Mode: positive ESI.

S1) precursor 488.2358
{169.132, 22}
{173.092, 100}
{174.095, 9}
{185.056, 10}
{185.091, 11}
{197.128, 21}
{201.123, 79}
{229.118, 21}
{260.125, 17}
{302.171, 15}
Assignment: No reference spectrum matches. Formula: undetermined. tR 67 s.

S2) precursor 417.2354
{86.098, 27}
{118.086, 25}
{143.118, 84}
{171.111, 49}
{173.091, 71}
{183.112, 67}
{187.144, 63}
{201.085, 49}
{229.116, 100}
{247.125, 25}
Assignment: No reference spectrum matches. Formula: undetermined. Fragments with one fitting formula: 173.091 C7H13N2O3+, 143.118 C7H15N2O+, 118.086 C5H12NO2+. tR 68 s.

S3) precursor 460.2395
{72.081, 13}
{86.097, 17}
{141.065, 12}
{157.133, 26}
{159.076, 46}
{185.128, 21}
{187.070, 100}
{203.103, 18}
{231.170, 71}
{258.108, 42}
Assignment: Likely formula C19H33N5O8 ([M+H]+, ion C19H34N5O8+). (p = 0.81). tR 69 s.

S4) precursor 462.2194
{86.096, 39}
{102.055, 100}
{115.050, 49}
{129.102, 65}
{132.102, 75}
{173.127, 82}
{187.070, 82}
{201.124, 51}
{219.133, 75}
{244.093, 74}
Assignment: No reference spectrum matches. Formula: undetermined. Fragments with one fitting formula: 102.055 C4H8NO2+, 86.096 C5H12N+. Often a marker: 86.096 (leucine or isoleucine immonium); isomers are possible. tR 72 s.

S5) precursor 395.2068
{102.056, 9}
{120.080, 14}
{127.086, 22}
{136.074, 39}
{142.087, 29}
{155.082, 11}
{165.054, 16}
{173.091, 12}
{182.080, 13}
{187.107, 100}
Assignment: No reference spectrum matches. Ranked ion formulas (unconfirmed): C22H27N4O3+ (score 0.31, explains 78%). Fragments with one fitting formula: 173.091 C7H13N2O3+, 142.087 C7H12NO2+. tR 72 s.

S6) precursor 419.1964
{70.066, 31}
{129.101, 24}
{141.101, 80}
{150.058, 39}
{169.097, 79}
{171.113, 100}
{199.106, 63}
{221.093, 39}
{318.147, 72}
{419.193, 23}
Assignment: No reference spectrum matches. Formula: undetermined. Fragments with one fitting formula: 70.066 C4H8N+. Often a marker: 70.066 (proline immonium); isomers are possible. tR 74 s.

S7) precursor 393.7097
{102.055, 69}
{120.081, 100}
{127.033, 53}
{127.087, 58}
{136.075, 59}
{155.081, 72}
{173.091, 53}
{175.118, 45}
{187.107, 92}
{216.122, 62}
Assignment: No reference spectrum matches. Formula: undetermined. Fragments with one fitting formula: 173.091 C7H13N2O3+, 127.087 C6H11N2O+, 102.055 C4H8NO2+. tR 74 s.

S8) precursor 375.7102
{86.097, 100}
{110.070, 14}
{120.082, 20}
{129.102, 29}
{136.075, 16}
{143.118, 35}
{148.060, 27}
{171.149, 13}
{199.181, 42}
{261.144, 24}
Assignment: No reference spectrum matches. Formula: undetermined. Fragments with one fitting formula: 171.149 C9H19N2O+, 143.118 C7H15N2O+, 86.097 C5H12N+. Often a marker: 86.097 (leucine or isoleucine immonium); isomers are possible. tR 76 s.

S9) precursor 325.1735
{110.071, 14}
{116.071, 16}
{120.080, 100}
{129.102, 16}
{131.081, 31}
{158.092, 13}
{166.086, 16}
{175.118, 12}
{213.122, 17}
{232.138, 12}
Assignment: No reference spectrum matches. Formula: undetermined. Fragments with one fitting formula: 131.081 C5H11N2O2+, 116.071 C5H10NO2+. tR 78 s.

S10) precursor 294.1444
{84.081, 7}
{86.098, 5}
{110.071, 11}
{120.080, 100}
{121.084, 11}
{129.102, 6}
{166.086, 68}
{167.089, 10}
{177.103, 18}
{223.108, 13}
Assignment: [M+H]+ of C14H19N3O4; probably Ala-Gly-Phe, CC(N)C(=O)NCC(=O)NC(Cc1ccccc1)C(=O)O or a near isomer. Class: Polypeptides. (p = 0.73). tR 80 s.
Ranked candidates for C14H19N3O4 [M+H]+: Ala-Gly-Phe, CC(N)C(=O)NCC(=O)NC(Cc1ccccc1)C(=O)O: 73% | none of these: 27%

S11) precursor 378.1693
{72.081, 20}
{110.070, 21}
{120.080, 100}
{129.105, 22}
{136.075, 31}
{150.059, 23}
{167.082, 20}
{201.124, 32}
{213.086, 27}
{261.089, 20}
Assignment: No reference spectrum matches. Formula: undetermined. Fragments with one fitting formula: 110.070 C5H8N3+, 72.081 C4H10N+. Often a marker: 110.070 (histidine immonium); isomers are possible. tR 81 s.

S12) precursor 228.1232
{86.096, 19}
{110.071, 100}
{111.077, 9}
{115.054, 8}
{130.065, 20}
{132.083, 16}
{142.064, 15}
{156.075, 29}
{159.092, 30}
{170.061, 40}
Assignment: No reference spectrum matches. Formula: undetermined. Fragments with one fitting formula: 86.096 C5H12N+. Often a marker: 86.096 (leucine or isoleucine immonium); isomers are possible. tR 82 s.

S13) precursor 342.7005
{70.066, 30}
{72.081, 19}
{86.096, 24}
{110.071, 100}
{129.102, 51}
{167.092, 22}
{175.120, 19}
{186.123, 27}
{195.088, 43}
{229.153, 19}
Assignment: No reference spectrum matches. Formula: undetermined. Fragments with one fitting formula: 86.096 C5H12N+, 72.081 C4H10N+. Often a marker: 86.096 (leucine or isoleucine immonium); isomers are possible. tR 82 s.

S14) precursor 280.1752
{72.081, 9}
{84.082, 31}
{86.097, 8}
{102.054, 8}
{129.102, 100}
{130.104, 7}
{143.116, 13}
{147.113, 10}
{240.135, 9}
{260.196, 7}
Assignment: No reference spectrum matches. Formula: undetermined. Fragments with one fitting formula: 102.054 C4H8NO2+, 86.097 C5H12N+, 72.081 C4H10N+. tR 83 s.

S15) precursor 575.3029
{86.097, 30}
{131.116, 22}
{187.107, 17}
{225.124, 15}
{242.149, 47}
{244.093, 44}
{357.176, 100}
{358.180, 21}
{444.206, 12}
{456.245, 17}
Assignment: Tentative composition C24H43N6O10+. (p = 0.54). tR 84 s.

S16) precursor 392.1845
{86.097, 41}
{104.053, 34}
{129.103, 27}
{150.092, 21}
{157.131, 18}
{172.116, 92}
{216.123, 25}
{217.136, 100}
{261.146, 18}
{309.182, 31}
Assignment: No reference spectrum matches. Formula: undetermined. Fragments with one fitting formula: 86.097 C5H12N+. Often a marker: 86.097 (leucine or isoleucine immonium); isomers are possible. tR 86 s.

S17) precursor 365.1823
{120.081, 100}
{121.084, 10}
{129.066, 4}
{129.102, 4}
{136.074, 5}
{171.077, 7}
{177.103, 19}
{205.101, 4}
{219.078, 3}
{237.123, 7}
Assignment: Fragment formulas: 237.123 C12H17N2O3+, 177.103 C10H13N2O+. Likely formula C17H24N4O5 ([M+H]+, ion C17H25N4O5+). (p = 0.83). tR 87 s.
Ranked candidates for C17H24N4O5 [M+H]+: CC(N)C(=O)NCC(=O)NC(Cc1ccccc1)C(=O)NC(C)C(=O)O (in silico): 10% | none of these: 90%

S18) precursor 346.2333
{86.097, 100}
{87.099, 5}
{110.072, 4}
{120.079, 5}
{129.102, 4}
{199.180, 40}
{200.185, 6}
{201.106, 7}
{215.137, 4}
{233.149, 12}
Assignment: Main product ions: 199.180 C11H23N2O+, 86.097 C5H12N+. [M+H]+ of C16H31N3O5; a weak lead is Leu-Leu-Thr, CC(C)CC(N)C(=O)NC(CC(C)C)C(=O)NC(C(=O)O)C(C)O or something close to it. Class: Polypeptides. (p = 0.50). tR 88 s.

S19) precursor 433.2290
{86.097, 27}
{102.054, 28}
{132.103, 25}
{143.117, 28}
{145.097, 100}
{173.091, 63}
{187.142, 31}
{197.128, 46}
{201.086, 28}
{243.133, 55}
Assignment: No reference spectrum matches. Ranked ion formulas (unconfirmed): C18H33N4O8+ (score 0.10, explains 84%). Fragments with one fitting formula: 132.103 C6H14NO2+, 102.054 C4H8NO2+, 86.097 C5H12N+. Often a marker: 86.097 (leucine or isoleucine immonium); isomers are possible. tR 90 s.

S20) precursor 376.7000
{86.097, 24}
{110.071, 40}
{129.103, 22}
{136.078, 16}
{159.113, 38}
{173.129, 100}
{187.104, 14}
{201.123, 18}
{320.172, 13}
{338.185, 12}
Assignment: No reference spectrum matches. Formula: undetermined. Fragments with one fitting formula: 86.097 C5H12N+. Often a marker: 86.097 (leucine or isoleucine immonium); isomers are possible. tR 91 s.

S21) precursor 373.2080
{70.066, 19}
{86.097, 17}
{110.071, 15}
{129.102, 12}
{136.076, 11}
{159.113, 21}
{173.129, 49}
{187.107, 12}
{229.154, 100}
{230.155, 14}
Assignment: Tentative composition C16H29N4O6+. (p = 0.56). tR 91 s.

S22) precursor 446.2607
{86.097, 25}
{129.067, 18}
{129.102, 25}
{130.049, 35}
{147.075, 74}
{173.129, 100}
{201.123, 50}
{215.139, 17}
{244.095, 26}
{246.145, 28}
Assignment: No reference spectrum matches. Formula: undetermined. Fragments with one fitting formula: 147.075 C5H11N2O3+, 130.049 C5H8NO3+. tR 91 s.

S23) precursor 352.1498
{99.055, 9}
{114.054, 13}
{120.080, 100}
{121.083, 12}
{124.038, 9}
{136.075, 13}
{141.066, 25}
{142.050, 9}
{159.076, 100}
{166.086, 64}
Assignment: [M+H]+ of C16H21N3O6; probably Asp-Ala-Phe, CC(NC(=O)C(N)CC(=O)O)C(=O)NC(Cc1ccccc1)C(=O)O or a near isomer. Class: Polypeptides. (p = 0.74). tR 94 s.
Ranked candidates for C16H21N3O6 [M+H]+: Asp-Ala-Phe, CC(NC(=O)C(N)CC(=O)O)C(=O)NC(Cc1ccccc1)C(=O)O: 74% | none of these: 26%

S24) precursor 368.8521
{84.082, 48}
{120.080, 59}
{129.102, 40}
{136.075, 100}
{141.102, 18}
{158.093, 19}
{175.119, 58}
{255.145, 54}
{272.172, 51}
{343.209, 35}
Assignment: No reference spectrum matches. Formula: undetermined. tR 94 s.

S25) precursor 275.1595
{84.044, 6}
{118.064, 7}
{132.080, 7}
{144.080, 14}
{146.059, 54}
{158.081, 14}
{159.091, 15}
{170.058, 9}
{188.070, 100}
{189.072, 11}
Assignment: Ion formula C12H23N2O5+; adduct and structure open. A better scan would help confirm this. Some main peaks are unassigned, so the spectrum may be mixed. tR 95 s.

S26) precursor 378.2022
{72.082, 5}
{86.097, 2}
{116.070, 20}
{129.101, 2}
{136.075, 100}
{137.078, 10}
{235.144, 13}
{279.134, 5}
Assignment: [M+H]+ of C19H27N3O5; probably Tyr-Val-Pro, CC(C)C(NC(=O)C(N)Cc1ccc(O)cc1)C(=O)N1CCCC1C(=O)O or a near isomer. Class: Carboxylic acids and derivatives. (p = 0.78). tR 95 s.
Ranked candidates for C19H27N3O5 [M+H]+: Tyr-Val-Pro, CC(C)C(NC(=O)C(N)Cc1ccc(O)cc1)C(=O)N1CCCC1C(=O)O: 78% | none of these: 22%

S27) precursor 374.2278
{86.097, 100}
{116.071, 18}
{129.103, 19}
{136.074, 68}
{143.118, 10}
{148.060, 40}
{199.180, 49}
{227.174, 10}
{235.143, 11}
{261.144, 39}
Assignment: Likely formula C17H31N3O6 ([M+H]+, ion C17H32N3O6+). (p = 0.96). tR 96 s.
Ranked candidates for C17H31N3O6 [M+H]+: Leu-Leu-Glu, CC(C)CC(N)C(=O)NC(CC(C)C)C(=O)NC(CCC(=O)O)C(=O)O: 9% | Ile-Ile-Glu, CCC(C)C(N)C(=O)NC(C(=O)NC(CCC(=O)O)C(=O)O)C(C)CC: 5% | none of these: 86%

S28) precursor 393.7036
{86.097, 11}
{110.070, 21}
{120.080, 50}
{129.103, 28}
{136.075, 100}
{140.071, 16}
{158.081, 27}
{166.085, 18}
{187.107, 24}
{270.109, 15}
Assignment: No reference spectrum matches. Formula: undetermined. Fragments with one fitting formula: 140.071 C7H10NO2+, 110.070 C5H8N3+. Often a marker: 110.070 (histidine immonium); isomers are possible. tR 99 s.

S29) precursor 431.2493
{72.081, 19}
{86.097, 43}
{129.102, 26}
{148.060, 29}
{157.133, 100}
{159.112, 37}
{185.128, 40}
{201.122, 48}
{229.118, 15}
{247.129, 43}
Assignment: Assigned ions: 201.122 C9H17N2O3+, 157.133 C8H17N2O+, 86.097 C5H12N+. Tentative composition C19H35N4O7+. (p = 0.56). tR 99 s.

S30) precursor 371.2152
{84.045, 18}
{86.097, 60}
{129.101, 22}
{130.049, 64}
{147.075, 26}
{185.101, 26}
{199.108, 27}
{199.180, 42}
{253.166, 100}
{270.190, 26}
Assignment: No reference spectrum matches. Formula: undetermined. Fragments with one fitting formula: 147.075 C5H11N2O3+, 130.049 C5H8NO3+, 86.097 C5H12N+, 84.045 C4H6NO+. Often a marker: 86.097 (leucine or isoleucine immonium), 84.045 (glutamate or glutamine fragment); isomers are possible. tR 102 s.

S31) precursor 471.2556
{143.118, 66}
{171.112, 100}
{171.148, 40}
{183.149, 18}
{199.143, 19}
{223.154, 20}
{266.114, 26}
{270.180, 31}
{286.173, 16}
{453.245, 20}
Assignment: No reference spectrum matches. Formula: undetermined. Neutral losses: H2O to 453.245. Fragments with one fitting formula: 143.118 C7H15N2O+. tR 103 s.

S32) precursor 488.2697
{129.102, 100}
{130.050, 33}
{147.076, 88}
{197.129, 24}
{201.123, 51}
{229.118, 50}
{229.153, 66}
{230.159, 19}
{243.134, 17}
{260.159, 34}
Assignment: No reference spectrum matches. Formula: undetermined. Fragments with one fitting formula: 130.050 C5H8NO3+. tR 104 s.

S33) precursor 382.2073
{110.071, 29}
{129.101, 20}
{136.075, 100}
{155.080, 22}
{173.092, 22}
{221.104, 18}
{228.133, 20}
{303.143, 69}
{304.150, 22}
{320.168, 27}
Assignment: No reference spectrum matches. Formula: undetermined. tR 106 s.

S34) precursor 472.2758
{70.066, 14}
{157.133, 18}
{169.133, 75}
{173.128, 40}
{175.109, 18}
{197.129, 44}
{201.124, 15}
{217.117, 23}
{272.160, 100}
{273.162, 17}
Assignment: Likely formula C21H37N5O7 ([M+H]+, ion C21H38N5O7+). Class: Polypeptides. (p = 0.79). tR 108 s.
Ranked candidates for C21H37N5O7 [M+H]+: CC(C)CC(NC(=O)C(N)CO)C(=O)N1CCCC1C(=O)NC(C(=O)NCC(=O)O)C(C)C (in silico): 9% | CCC(C)C(NC(=O)C(N)CO)C(=O)N1CCCC1C(=O)NC(C(=O)NCC(=O)O)C(C)C (in silico): 4% | none of these: 87%

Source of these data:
Source given for the study: food metagenome
Acquired on: maXis
Study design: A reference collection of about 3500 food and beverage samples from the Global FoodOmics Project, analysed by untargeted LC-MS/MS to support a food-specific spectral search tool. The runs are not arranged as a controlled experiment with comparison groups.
Material: food and beverage
Extract: ethanol
Method: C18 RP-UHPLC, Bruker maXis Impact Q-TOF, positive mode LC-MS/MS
Study: Global Foodomics dataset 3500
Accession: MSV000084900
